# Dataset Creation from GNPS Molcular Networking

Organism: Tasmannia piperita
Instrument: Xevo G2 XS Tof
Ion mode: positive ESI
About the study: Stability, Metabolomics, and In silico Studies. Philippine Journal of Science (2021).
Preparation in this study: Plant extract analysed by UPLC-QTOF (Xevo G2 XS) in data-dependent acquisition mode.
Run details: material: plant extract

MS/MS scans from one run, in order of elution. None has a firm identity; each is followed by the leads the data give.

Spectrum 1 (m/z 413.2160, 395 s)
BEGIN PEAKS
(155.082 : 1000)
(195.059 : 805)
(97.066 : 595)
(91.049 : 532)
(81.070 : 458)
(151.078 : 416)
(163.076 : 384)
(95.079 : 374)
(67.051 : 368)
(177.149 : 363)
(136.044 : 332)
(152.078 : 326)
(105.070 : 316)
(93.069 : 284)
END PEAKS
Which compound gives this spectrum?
No formula scored well. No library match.

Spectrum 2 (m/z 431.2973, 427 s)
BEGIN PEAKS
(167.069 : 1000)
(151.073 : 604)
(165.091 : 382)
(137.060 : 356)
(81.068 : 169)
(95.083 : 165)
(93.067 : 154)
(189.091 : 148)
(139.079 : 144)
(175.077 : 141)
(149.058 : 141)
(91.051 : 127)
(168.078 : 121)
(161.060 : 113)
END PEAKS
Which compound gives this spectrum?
No formula scored well. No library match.

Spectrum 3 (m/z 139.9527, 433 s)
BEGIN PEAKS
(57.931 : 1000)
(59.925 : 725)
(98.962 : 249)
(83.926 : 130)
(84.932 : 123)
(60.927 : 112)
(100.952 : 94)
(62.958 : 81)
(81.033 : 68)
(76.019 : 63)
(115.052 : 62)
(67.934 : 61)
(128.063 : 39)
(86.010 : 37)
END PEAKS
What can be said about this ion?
Likely inorganic or metal-containing ion. A better scan would help confirm this. Estimated probability 0.78.
